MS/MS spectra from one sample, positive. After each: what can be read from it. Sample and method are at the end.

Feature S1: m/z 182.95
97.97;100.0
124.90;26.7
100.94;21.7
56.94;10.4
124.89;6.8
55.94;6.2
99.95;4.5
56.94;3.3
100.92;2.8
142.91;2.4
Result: Reads as inorganic or metal-containing ion. Eluted at 1.8 min.

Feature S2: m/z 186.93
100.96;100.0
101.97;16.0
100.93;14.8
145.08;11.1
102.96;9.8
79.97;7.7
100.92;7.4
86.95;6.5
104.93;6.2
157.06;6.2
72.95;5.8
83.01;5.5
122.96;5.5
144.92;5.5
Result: Reads as inorganic or metal-containing ion. Eluted at 0.4 min.

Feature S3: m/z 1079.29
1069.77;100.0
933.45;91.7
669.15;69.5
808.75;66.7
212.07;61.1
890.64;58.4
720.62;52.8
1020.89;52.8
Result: Best ion formula, uncertain: C48H55O28+. Eluted at 14.9 min.

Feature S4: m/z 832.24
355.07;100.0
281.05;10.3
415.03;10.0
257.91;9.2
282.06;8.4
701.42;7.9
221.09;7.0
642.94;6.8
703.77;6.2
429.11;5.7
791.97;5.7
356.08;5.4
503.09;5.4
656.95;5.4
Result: Reads as siloxane background ion. This scan alone may not settle the call. Eluted at 12.8 min.

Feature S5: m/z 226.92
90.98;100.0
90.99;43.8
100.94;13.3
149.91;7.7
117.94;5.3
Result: Reads as inorganic or metal-containing ion. Eluted at 0.4 min.

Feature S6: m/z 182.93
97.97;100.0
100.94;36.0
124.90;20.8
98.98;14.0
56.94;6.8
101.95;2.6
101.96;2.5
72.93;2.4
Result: Reads as inorganic or metal-containing ion. Eluted at 19.4 min.

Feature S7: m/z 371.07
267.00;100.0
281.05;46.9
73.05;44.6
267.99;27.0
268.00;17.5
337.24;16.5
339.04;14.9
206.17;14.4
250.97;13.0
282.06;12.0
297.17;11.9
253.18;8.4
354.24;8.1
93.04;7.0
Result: Reads as siloxane background ion. This scan alone may not settle the call. Eluted at 12.6 min.

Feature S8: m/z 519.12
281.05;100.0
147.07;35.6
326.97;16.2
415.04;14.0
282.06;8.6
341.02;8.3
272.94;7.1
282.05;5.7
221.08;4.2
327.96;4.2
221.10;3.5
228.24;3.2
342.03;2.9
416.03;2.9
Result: Reads as siloxane background ion. Eluted at 11.9 min.

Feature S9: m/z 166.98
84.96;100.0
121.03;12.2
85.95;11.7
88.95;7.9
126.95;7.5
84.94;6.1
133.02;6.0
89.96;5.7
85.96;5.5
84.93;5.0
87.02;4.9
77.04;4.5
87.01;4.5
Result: Reads as inorganic or metal-containing ion. Eluted at 17.2 min.

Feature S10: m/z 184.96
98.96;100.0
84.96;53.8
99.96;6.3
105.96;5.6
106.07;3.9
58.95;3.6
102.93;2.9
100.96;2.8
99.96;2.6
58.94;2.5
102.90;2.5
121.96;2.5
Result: Reads as inorganic or metal-containing ion. Eluted at 0.4 min.

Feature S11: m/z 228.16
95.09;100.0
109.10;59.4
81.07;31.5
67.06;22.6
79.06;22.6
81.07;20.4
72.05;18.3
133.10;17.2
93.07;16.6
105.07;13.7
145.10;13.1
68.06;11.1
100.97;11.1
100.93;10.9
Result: Best ion formula, uncertain: C12H22NO3+. Eluted at 6.7 min.

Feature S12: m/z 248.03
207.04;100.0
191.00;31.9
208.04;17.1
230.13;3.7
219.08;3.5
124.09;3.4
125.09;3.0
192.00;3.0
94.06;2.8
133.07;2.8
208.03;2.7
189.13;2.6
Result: Reads as siloxane background ion. Eluted at 13.7 min.

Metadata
Study design: Root exudates of about 19 cover crop species were profiled by untapped LC-MS/MS in data-dependent acquisition mode. Each species has about three replicates, alongside pooled QC and blank samples. The design supports comparing exudate profiles between species.
Run type: blank
Data set: CoverCrop RootExudates LCMS/MS DDA
